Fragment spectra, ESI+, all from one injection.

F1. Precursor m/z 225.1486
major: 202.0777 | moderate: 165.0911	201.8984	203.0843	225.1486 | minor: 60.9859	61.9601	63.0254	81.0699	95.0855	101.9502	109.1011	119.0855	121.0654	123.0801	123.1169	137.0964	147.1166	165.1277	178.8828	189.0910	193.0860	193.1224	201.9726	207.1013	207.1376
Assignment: Ion C13H21O3+, likely [M+H]+ of C13H20O3; structure open. Some main peaks are unassigned, so the spectrum may be mixed. Observed at 1.4 min.

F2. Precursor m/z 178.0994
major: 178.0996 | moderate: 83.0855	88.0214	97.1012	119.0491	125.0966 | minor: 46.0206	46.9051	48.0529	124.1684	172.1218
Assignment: Best ion formula, uncertain: C8H17ClNO+. This spectrum alone may not be enough to confirm it. Observed at 1.7 min.

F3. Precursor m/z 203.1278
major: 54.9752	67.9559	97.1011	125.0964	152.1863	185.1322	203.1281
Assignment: Best ion formula, uncertain: C10H19O4+. This spectrum alone may not be enough to confirm it. Observed at 1.8 min.

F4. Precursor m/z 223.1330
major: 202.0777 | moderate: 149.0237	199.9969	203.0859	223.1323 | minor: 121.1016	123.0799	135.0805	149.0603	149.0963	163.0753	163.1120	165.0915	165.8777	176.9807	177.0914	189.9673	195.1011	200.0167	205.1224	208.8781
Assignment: Ion formula C13H19O3+; adduct and structure open. Another ion of the same compound would help confirm this. Some main peaks are unassigned, so the spectrum may be mixed. Observed at 2.1 min.

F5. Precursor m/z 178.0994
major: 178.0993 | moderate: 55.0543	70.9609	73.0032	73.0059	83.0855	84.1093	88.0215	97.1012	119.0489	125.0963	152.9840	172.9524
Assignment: Best ion formula, uncertain: C8H17ClNO+. This spectrum alone may not be enough to confirm it. Observed at 2.3 min.

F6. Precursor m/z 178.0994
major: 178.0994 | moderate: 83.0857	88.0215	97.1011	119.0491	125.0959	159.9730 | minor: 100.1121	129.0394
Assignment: Best ion formula, uncertain: C8H17ClNO+. This spectrum alone may not be enough to confirm it. Observed at 3.4 min.

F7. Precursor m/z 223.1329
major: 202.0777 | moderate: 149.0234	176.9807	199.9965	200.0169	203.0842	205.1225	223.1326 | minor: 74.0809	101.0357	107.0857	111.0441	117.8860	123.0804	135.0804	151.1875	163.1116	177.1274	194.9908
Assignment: Best ion formula, uncertain: C13H19O3+. May be an in-source fragment. Some main peaks are unassigned, so the spectrum may be mixed. Observed at 3.7 min.

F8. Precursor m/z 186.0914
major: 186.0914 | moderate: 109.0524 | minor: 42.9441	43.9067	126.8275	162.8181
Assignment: Ion C12H12NO+, likely [M+H]+ of C12H11NO; structure open. Observed at 4.2 min.

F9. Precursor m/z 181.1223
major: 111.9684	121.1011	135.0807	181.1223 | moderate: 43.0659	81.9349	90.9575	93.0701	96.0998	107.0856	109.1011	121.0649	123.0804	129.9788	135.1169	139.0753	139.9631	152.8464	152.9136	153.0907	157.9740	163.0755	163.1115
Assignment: Ion C11H17O2+, likely [M+H]+ of C11H16O2; structure open. Confidence 0.73. Observed at 4.3 min.
Peaks:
m/z 93.0701 C7H9+
m/z 107.0856 C8H11+
m/z 109.1011 C8H13+
m/z 121.0649 C8H9O+
m/z 121.1011 C9H13+
m/z 123.0804 C8H11O+
m/z 135.0807 C9H11O+
m/z 135.1169 C10H15+
m/z 139.0753 C8H11O2+
m/z 153.0907 C9H13O2+
m/z 163.1115 C11H15O+
m/z 181.1223 C11H17O2+ (precursor)
Structure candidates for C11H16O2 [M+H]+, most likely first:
Dihydroactinidiolide, CC1(C)CCCC2(C)OC(=O)C=C12: 0.19
not listed: 0.81

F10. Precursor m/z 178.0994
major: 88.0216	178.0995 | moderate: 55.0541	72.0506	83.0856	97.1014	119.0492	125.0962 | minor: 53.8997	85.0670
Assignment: Best ion formula, uncertain: C8H17ClNO+. This spectrum alone may not be enough to confirm it. Confidence 0.62. Observed at 4.9 min.
Peaks:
m/z 55.0541 C4H7+
m/z 83.0856 C6H11+
m/z 97.1014 C7H13+
m/z 178.0995 C8H17ClNO+ (precursor)
Structure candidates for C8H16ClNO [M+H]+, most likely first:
8-chlorooctanamide, NC(=O)CCCCCCCCl: 0.28
not listed: 0.72

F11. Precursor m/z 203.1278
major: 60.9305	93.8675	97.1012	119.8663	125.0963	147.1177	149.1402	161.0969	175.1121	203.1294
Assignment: Best ion formula, uncertain: C10H19O4+. This spectrum alone may not be enough to confirm it. Observed at 5.8 min.

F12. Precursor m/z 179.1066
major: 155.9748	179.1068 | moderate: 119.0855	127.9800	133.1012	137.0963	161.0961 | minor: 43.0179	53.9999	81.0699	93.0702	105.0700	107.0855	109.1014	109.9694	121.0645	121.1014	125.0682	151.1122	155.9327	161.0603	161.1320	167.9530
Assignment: Ion formula C11H15O2+; adduct and structure open. Confidence 1.00. Observed at 6.9 min.
Peaks:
m/z 43.0179 C2H3O+
m/z 81.0699 C6H9+
m/z 93.0702 C7H9+
m/z 105.0700 C8H9+
m/z 107.0855 C8H11+
m/z 109.1014 C8H13+
m/z 119.0855 C9H11+
m/z 121.0645 C8H9O+
m/z 121.1014 C9H13+
m/z 133.1012 C10H13+
m/z 137.0963 C9H13O+
m/z 151.1122 C10H15O+
m/z 161.0961 C11H13O+
m/z 179.1068 C11H15O2+ (precursor)

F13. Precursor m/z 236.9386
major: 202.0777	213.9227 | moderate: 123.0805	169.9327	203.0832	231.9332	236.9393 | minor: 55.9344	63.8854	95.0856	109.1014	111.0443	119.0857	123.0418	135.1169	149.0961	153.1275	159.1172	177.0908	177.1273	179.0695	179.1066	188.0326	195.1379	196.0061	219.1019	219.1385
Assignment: Reads as inorganic or metal-containing ion. Confidence 0.80. Observed at 6.9 min.

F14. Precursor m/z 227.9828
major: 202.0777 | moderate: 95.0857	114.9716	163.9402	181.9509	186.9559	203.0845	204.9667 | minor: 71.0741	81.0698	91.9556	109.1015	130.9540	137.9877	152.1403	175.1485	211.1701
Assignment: Reads as inorganic or metal-containing ion. Confidence 0.80. Observed at 7.3 min.

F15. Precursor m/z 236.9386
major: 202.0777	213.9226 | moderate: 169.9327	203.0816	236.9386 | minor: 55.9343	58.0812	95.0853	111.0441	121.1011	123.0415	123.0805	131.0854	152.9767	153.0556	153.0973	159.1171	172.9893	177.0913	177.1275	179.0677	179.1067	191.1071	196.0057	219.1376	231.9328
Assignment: Reads as inorganic or metal-containing ion. Confidence 0.80. Observed at 7.6 min.

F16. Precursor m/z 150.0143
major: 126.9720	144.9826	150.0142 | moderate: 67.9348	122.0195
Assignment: Reads as inorganic or metal-containing ion. Confidence 0.65. Observed at 8.3 min.

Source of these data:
MS platform: Orbitrap Exploris 480
Run type: blank
Method: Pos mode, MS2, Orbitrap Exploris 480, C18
Dataset: DOM Interlab Ring Trial LCMS - Lab 26
MassIVE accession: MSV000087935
